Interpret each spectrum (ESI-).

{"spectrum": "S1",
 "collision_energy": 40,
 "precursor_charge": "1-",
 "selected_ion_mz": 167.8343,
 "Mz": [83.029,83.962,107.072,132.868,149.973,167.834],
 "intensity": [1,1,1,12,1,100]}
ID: Reads as inorganic or metal-containing ion. Confidence 0.65. RT 3.5 min.

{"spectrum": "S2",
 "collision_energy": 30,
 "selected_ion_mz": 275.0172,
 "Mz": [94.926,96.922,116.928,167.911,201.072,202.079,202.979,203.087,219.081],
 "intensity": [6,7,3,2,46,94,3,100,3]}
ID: Ion formula C6H12O10P-; adduct and structure open. Much of the strong signal is not assigned to this ion. The spectrum may be mixed. RT 3.5 min.

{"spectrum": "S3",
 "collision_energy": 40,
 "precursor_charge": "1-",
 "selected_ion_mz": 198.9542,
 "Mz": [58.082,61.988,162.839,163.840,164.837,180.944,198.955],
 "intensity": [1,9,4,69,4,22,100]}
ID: Reads as inorganic or metal-containing ion. Confidence 0.80. RT 3.5 min.

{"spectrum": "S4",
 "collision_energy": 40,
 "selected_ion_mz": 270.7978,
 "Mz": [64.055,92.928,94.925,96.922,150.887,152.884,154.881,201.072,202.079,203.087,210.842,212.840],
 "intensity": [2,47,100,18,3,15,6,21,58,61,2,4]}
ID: Reads as inorganic or metal-containing ion. Confidence 0.80. RT 3.5 min.

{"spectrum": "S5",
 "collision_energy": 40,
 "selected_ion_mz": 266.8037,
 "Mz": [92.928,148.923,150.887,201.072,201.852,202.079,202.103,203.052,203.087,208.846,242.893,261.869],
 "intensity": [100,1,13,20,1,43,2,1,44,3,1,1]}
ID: Reads as salt cluster ion (Cl5Na4-). Confidence 0.96. RT 3.5 min.

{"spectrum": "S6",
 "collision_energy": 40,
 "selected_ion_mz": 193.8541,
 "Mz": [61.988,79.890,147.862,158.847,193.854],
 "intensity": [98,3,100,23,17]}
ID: Reads as inorganic or metal-containing ion. Confidence 0.65. RT 3.5 min.

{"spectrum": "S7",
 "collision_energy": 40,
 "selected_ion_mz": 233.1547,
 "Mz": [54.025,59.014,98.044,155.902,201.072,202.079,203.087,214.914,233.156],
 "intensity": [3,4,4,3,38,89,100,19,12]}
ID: Best ion formula, uncertain: C15H21O2-. Much of the strong signal is not assigned to this ion. The spectrum may be mixed. RT 3.6 min.

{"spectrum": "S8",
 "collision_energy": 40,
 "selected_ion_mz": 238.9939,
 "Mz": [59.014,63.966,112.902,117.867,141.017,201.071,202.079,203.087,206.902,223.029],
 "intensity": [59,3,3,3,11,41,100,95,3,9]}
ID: Reads as salt cluster ion (C4H9O8PNa-). Confidence 0.92. RT 3.7 min.

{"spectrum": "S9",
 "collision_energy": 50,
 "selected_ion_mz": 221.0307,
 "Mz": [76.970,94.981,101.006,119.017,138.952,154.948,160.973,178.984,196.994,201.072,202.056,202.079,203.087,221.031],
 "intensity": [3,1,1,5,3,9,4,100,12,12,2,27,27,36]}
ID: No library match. Formula candidates: C7H9O8- (28% of fragment height). Losses from the precursor: C3H6 to 178.984. RT 3.7 min.

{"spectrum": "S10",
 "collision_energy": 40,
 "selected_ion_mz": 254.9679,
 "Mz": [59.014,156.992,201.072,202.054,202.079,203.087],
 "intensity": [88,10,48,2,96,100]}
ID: Reads as salt cluster ion (C4H9O8PK-). Confidence 0.96. The spectrum may be mixed. RT 3.7 min.

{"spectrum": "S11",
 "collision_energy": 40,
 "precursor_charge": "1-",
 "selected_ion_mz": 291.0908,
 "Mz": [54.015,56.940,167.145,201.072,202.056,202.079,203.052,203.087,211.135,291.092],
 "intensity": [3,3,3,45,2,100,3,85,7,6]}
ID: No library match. Formula candidates: C14H16N2O3P- (70% of fragment height). RT 3.8 min.

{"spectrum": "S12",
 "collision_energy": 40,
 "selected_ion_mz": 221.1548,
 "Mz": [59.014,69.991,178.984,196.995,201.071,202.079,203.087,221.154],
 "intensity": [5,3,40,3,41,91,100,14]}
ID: Best ion formula, uncertain: C14H21O2-. Much of the strong signal is not assigned to this ion. The spectrum may be mixed. RT 3.8 min.

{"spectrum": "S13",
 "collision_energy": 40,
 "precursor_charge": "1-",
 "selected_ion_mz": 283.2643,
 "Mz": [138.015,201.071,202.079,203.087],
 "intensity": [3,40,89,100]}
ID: Ion formula C18H35O2-; adduct and structure open. Much of the strong signal is not assigned to this ion. RT 3.8 min.

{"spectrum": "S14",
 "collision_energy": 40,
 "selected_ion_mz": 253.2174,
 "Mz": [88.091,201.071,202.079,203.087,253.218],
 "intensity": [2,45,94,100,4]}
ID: C16H29O2-; most likely C16H30O2 as [M-H]-. No structure assigned. Much of the strong signal is not assigned to this ion. The spectrum may be mixed. RT 3.8 min.

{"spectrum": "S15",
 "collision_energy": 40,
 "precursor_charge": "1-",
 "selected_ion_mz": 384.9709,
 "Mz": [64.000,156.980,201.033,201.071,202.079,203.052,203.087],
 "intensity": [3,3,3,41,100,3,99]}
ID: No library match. Formula candidates: C16H11Cl2O5S- (79% of fragment height). RT 3.8 min.

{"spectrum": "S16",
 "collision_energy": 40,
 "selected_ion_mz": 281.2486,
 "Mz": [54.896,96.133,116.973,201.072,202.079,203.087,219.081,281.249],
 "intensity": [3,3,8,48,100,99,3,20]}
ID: Ion formula C18H33O2-; adduct and structure open. Much of the strong signal is not assigned to this ion. The spectrum may be mixed. RT 3.8 min.

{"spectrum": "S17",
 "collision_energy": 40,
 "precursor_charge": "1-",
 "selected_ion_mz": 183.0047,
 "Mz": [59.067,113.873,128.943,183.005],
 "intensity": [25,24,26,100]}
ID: Best ion formula, uncertain: C6H3N2O5-. RT 3.9 min.

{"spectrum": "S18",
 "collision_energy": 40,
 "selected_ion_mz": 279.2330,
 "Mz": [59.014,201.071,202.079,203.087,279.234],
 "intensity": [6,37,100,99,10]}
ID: Best ion formula, uncertain: C18H31O2-. Much of the strong signal is not assigned to this ion. RT 3.9 min.

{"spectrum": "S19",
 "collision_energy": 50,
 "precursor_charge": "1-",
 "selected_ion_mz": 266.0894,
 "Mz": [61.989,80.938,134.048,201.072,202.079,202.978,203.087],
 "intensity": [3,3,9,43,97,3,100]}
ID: Best ion formula, uncertain: C10H12N5O4-. Much of the strong signal is not assigned to this ion. RT 3.9 min.

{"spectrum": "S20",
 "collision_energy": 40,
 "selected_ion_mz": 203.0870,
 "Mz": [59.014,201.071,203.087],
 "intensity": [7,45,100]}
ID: Best ion formula, uncertain: C16H11-. The spectrum may be mixed. RT 3.9 min.

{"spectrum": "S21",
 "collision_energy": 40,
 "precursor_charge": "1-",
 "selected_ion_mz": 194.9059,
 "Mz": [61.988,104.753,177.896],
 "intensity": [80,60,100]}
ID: Reads as inorganic or metal-containing ion. Confidence 0.80. RT 3.9 min.

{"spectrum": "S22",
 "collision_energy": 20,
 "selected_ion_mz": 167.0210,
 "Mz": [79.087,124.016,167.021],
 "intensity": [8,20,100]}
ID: C5H3N4O3-; most likely C5H4N4O3 as [M-H]-. No structure assigned. A better scan would help confirm this. Confidence 0.79. RT 4.0 min.
Structure candidates for C5H4N4O3 [M-H]-, most likely first: Uric acid, O=c1[nH]c(=O)c2[nH]c(O)nc2[nH]1, p=0.39; 4,9-dihydro-3H-purine-2,6,8-trione, O=C1N=C2C(=O)NC(=O)NC2N1, p=0.04; 7-oxido-3,7-dihydropurin-7-ium-2,6-dione, O=c1[nH]c2c(c(=O)[nH]1)[NH+]([O-])C=N2, p=0.03; other, p=0.54
Peak assignments: 167.021 precursor; 124.016 C4H2N3O2- (loss of HNCO)

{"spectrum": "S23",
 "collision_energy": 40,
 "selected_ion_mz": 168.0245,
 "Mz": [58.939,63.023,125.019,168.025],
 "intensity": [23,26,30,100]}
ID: Best ion formula, uncertain: C5H3N4O3-. The selected precursor is its M+1 isotope peak. RT 4.0 min.

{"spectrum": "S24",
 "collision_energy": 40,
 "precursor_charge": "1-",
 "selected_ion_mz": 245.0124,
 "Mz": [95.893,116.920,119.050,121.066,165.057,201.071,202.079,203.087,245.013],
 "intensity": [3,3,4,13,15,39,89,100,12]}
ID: Best ion formula, uncertain: C9H9O6S-. This spectrum alone may not be enough to confirm it. Much of the strong signal is not assigned to this ion. RT 4.0 min.

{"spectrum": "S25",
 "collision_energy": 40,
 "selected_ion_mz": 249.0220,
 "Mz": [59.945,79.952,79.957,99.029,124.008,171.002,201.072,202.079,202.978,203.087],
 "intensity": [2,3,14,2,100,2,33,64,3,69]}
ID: Ion formula C4H13N2O6S2-; adduct and structure open. This ion alone may not settle the call. Much of the strong signal is not assigned to this ion. RT 4.1 min.

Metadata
Mass spectrometer: Thermo Orbitrap Exploris 120
Run type: pooled QC
Method: QC scan range m/z 150-400
This injection: chromatography: HILIC; Atlantis Premier BEH Z-HILIC Column (2.1 × 100 mm, 1.7 μm); material: Colon
Title: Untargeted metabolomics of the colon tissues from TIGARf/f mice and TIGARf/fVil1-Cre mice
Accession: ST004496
